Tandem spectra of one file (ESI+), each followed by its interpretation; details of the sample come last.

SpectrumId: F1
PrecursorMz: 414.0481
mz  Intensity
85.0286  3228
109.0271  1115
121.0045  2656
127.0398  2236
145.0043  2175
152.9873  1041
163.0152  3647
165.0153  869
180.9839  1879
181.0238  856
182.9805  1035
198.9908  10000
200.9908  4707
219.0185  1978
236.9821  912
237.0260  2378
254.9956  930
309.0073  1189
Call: The ion is C12H23Cl3NO8+. Observed at 3.0 min.

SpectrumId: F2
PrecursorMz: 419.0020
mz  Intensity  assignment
85.0296  5254
127.0385  2396  C6H7O3+
145.0043  2527
158.9963  2681
163.0169  2866
165.0125  3577
177.0067  2472
182.9956  3123
198.9921  2922
200.9910  10000
219.0185  6567
221.0172  8389
236.9849  4116
237.0284  4448
238.9843  9453  C6H10Cl2NaO4+
240.9819  3840  C11H7Cl2O2+
309.0061  3093  C9H16Cl3O5+
419.0033  8481  C12H19Cl3NaO8+ precursor
Call: Ion formula probably C12H19Cl3NaO8+. Another ion of the same compound would help confirm this. Observed at 3.0 min.

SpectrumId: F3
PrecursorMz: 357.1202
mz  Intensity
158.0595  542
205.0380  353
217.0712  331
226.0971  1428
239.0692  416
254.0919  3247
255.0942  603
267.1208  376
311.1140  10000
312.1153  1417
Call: Mass differences fit CH2O2 to 311.1140. Candidate ion formulas, none certain: C17H17N4O5+ 0.16. Observed at 3.7 min.

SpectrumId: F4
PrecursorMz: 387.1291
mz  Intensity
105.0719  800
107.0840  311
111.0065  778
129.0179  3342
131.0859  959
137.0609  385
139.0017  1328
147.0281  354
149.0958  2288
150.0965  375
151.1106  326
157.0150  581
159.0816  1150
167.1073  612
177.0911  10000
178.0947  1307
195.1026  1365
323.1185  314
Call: By mass alone: 167.1073 C10H15O2+, 131.0859 C10H11+. Observed at 4.9 min.

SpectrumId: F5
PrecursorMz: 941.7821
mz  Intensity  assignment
339.2507  652  C18H36NaO4+
340.2623  188
603.5426  214
604.5390  176
605.5471  135  C37H74NaO4+
619.5259  182  C37H72NaO5+
620.5355  271
621.5380  118
659.5196  367  C39H72NaO6+
660.5137  281
747.4961  123
760.4878  148
762.4971  100
806.5706  151
941.7783  10000  C57H106NaO8+ precursor
Call: Ion formula probably C57H106NaO8+. Observed at 9.6 min.

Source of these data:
Source given for the study: food metagenome
Instrument: maXis
Extract: ethanol
Method: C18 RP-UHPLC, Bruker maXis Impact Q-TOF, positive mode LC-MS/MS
Material: food and beverage
Title: Global Foodomics dataset 3500
MassIVE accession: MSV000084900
